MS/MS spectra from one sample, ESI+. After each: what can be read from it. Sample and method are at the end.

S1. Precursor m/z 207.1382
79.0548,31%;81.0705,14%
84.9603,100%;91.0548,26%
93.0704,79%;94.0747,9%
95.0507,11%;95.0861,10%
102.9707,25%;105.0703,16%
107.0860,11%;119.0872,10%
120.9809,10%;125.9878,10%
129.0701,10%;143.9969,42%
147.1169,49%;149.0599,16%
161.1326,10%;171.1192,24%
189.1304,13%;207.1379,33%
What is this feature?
Composition C13H19O2+; not identified further. Elutes at 4.3 min.
Peaks:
- 79.0548 = C6H7+
- 81.0705 = C6H9+
- 91.0548 = C7H7+
- 93.0704 = C7H9+
- 95.0861 = C7H11+
- 105.0703 = C8H9+
- 107.0860 = C8H11+
- 129.0701 = C10H9+ (C3H10O2 lost)
- 147.1169 = C11H15+ (C2H4O2 lost)
- 149.0599 = C9H9O2+ (C4H10 lost)
- 161.1326 = C12H17+ (CH2O2 lost)
- 207.1379 = C13H19O2+ (precursor)

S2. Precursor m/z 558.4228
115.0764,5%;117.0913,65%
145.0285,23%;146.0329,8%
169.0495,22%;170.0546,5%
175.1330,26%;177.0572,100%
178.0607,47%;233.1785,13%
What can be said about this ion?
Tentative composition C27H60NO10+. Elutes at 4.3 min.
Peaks:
- 115.0764 = C6H11O2+
- 117.0913 = C6H13O2+
- 145.0285 = C9H5O2+
- 169.0495 = C8H9O4+
- 175.1330 = C9H19O3+
- 233.1785 = C15H23NO+•

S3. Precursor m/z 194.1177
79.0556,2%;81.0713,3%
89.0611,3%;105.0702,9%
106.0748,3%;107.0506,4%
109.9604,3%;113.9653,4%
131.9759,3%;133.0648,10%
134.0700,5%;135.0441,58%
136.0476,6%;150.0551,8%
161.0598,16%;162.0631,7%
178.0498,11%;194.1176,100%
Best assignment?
Likely formula C11H15NO2 ([M+H]+, ion C11H16NO2+). Elutes at 4.4 min.
Peaks:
- 105.0702 = C8H9+ (C3H7NO2 lost)
- 133.0648 = C9H9O+ (C2H7NO lost)
- 135.0441 = C8H7O2+ (C3H9N lost)
- 150.0551 = C8H8NO2+ (C3H8 lost)
- 194.1176 = C11H16NO2+ (precursor)

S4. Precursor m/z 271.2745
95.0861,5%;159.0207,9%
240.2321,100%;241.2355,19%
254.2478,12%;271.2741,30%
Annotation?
[M+H]+ of C16H34N2O; a weak lead is N-[3-(methylamino)propyl]dodecanamide, CCCCCCCCCCCC(=O)NCCCNC or something close to it. Elutes at 4.3 min.
Peaks:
- 95.0861 = C7H11+
- 240.2321 = C15H30NO+ (CH5N lost)
- 254.2478 = C16H32NO+ (NH3 lost)
- 271.2741 = C16H35N2O+ (precursor)
Candidates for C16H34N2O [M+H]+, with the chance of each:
- N-[3-(methylamino)propyl]dodecanamide, CCCCCCCCCCCC(=O)NCCCNC 0.65
- not listed 0.35

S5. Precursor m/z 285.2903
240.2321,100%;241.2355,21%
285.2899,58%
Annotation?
Likely N-[3-(Dimethylamino)propyl]dodecanamide, CCCCCCCCCCCC(=O)NCCCN(C)C or a close isomer (C17H36N2O, [M+H]+). Elutes at 4.4 min.
Peaks:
- 240.2321 = C15H30NO+ (C2H7N lost)
- 285.2899 = C17H37N2O+ (precursor)
Candidates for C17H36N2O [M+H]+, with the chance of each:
- N-[3-(Dimethylamino)propyl]dodecanamide, CCCCCCCCCCCC(=O)NCCCN(C)C 0.90
- not listed 0.10

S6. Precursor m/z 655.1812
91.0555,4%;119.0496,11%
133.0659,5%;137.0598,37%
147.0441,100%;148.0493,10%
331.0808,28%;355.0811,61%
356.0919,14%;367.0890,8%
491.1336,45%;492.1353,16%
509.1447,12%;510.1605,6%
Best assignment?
Likely formula C36H30O12 ([M+H]+, ion C36H31O12+). Elutes at 4.4 min.
Peaks:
- 119.0496 = C8H7O+
- 133.0659 = C9H9O+
- 137.0598 = C8H9O2+
- 147.0441 = C9H7O2+
- 331.0808 = C17H15O7+
- 355.0811 = C19H15O7+
- 367.0890 = C13H19O12+
- 491.1336 = C27H23O9+
- 509.1447 = C27H25O10+

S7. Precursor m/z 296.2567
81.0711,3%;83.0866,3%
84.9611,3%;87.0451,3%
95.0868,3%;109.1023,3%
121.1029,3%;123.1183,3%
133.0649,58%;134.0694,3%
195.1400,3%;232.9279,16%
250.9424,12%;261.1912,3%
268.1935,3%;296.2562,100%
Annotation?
Tentative composition C16H35NNaO2+. This ion alone may not settle the call. Elutes at 4.4 min.

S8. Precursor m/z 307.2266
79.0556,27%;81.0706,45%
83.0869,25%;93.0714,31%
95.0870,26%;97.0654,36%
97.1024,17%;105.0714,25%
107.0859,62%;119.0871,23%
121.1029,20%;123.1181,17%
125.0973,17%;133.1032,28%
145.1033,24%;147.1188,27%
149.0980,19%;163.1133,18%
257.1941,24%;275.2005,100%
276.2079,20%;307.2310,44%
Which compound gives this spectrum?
Composition C19H31O3+; not identified further. This scan alone may not settle the call. Elutes at 4.3 min.
Peaks:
- 81.0706 = C6H9+
- 97.0654 = C6H9O+
- 97.1024 = C7H13+
- 107.0859 = C8H11+
- 123.1181 = C9H15+
- 125.0973 = C8H13O+
- 275.2005 = C18H27O2+ (CH4O lost)
- 276.2079 = C18H28O2+•
- 307.2310 = C19H31O3+ (precursor)
Candidates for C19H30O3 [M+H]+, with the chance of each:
- CCC=CCC1=C(CCCCCCCC(=O)OC)CCC1=O (in silico) 0.06
- CCCC=CC1=C(CCCCCCCC(=O)OC)C(=O)CC1 0.04
- not listed 0.90

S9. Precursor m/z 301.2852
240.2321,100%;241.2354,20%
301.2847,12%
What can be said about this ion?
Likely lauramidopropyl dimethylamine oxide, CCCCCCCCCCCC(=O)NCCC[N+](C)(C)[O-] or a close isomer (C17H36N2O2, [M+H]+). Likely class: Fatty Acyls. Elutes at 4.4 min.
Peaks:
- 240.2321 = C15H30NO+ (C2H7NO lost)
- 301.2847 = C17H37N2O2+ (precursor)
Candidates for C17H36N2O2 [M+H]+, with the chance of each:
- lauramidopropyl dimethylamine oxide, CCCCCCCCCCCC(=O)NCCC[N+](C)(C)[O-] 0.76
- not listed 0.24

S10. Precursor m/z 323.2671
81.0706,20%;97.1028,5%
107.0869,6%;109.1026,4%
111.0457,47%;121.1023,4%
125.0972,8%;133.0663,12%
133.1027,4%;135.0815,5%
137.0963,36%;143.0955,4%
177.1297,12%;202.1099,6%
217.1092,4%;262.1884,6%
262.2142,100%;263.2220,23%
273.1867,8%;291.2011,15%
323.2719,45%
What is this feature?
Likely lauramidopropyl dimethylamine oxide, CCCCCCCCCCCC(=O)NCCC[N+](C)(C)[O-] or a close isomer (C17H36N2O2, [M+Na]+). Likely class: Fatty Acyls. This ion alone may not settle the call. Elutes at 4.4 min.
Peaks:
- 81.0706 = C6H9+
- 121.1023 = C9H13+
- 125.0972 = C8H13O+
- 135.0815 = C9H11O+
- 137.0963 = C9H13O+
- 262.2142 = C15H29NNaO+ (C2H7NO lost)

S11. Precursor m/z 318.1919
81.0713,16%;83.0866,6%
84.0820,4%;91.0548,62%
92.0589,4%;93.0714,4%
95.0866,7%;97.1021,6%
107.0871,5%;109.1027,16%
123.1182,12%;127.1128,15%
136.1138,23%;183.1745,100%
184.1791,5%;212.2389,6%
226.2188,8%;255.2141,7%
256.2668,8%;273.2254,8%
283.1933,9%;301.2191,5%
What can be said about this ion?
Low-mass fragments fit 127.1128 C8H15O+, 97.1021 C7H13+, 95.0866 C7H11+, 91.0548 C7H7+. Tentative formulas, best first: C15H28NO6+ (38% of fragment height). Elutes at 4.4 min.

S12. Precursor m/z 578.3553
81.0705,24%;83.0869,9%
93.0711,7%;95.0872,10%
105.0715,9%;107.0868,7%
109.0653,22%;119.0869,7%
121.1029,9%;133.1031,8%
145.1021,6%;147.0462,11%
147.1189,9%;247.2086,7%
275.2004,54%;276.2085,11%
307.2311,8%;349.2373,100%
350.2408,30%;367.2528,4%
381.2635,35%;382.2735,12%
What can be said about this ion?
Likely formula C28H48O11 ([M+NH4]+, ion C28H52NO11+). Elutes at 4.4 min.
Peaks:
- 81.0705 = C6H9+
- 93.0711 = C7H9+
- 109.0653 = C7H9O+
- 145.1021 = C11H13+
- 275.2004 = C18H27O2+
- 276.2085 = C18H28O2+•
- 381.2635 = C22H37O5+
- 382.2735 = C25H36NO2+

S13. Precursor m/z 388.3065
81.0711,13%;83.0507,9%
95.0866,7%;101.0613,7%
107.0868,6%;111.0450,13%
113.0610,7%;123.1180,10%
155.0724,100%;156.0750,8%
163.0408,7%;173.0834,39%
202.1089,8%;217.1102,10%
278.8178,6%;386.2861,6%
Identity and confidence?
Tentative composition C21H42NO5+. This scan alone may not settle the call. Elutes at 4.3 min.

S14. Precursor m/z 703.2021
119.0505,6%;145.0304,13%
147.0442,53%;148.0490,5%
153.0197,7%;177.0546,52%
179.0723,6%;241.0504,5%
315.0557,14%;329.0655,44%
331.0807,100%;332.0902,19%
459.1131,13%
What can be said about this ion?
Tentative composition C37H35O14+. Elutes at 4.4 min.
Peaks:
- 147.0442 = C9H7O2+
- 177.0546 = C10H9O3+
- 241.0504 = C14H9O4+
- 315.0557 = C9H15O12+
- 329.0655 = C17H13O7+
- 331.0807 = C17H15O7+
- 332.0902 = C17H16O7+•
- 459.1131 = C19H23O13+

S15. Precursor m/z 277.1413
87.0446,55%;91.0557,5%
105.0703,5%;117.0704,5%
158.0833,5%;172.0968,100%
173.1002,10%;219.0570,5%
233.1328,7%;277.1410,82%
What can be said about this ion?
Tentative composition C14H22NaO4+. This ion alone may not settle the call. Elutes at 4.2 min.

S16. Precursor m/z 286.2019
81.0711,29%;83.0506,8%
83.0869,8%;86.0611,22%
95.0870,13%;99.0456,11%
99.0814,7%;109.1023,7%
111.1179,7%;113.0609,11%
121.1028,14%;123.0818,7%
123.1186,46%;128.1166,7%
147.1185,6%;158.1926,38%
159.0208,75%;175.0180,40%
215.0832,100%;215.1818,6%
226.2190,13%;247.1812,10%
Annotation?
Composition C15H28NO4+; not identified further. This scan alone may not settle the call. Much of the strong signal is not assigned to this ion. Elutes at 4.3 min.

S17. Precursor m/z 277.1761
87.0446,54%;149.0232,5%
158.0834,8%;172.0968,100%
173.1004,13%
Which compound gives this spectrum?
Tentative composition C12H25N2O5+. Elutes at 4.4 min.
Peaks:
- 87.0446 = C4H7O2+
- 149.0232 = C8H5O3+
- 172.0968 = C8H14NO3+

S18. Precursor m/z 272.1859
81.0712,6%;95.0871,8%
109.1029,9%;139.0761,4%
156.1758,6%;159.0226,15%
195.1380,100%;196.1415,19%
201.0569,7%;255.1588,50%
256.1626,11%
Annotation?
Likely formula C14H22O4 ([M+NH4]+, ion C14H26NO4+). This scan alone may not settle the call. Elutes at 4.3 min.
Peaks:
- 139.0761 = C8H11O2+
- 156.1758 = C10H22N+
- 195.1380 = C12H19O2+ (C2H7NO2 lost)
- 255.1588 = C14H23O4+ (NH3 lost)

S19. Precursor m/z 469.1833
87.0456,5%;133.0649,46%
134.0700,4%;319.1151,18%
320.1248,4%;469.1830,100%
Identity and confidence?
Tentative composition C24H30NaO8+. Elutes at 4.2 min.
Peaks:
- 133.0649 = C9H9O+
- 319.1151 = C15H20NaO6+
- 469.1830 = C24H30NaO8+ (precursor)

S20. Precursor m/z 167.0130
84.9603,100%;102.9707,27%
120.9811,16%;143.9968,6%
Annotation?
Likely inorganic or metal-containing ion. Elutes at 4.4 min.

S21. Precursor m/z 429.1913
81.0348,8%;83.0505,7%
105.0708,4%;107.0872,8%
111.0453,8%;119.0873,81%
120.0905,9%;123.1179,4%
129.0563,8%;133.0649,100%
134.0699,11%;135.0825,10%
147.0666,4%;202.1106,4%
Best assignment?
Tentative composition C24H29O7+. This scan alone may not settle the call. Much of the strong signal is not assigned to this ion. Elutes at 4.4 min.

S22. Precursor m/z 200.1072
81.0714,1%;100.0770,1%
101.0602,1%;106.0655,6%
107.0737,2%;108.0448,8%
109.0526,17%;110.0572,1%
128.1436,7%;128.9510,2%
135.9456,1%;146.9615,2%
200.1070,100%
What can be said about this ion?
Likely formula C13H13NO ([M+H]+, ion C13H14NO+). Likely class: Benzene and substituted derivatives. This scan alone may not settle the call. Elutes at 4.3 min.
Peaks:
- 106.0655 = C7H8N+ (C6H6O lost)
- 107.0737 = C7H9N+•
- 108.0448 = C6H6NO+ (C7H8 lost)
- 109.0526 = C6H7NO+•
- 200.1070 = C13H14NO+ (precursor)

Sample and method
Sample origin: Zea mays
MS platform: Q-Exactive
Method: Q-Exactive LC-MS/MS
Health: infected
Title: 3D-Maize I
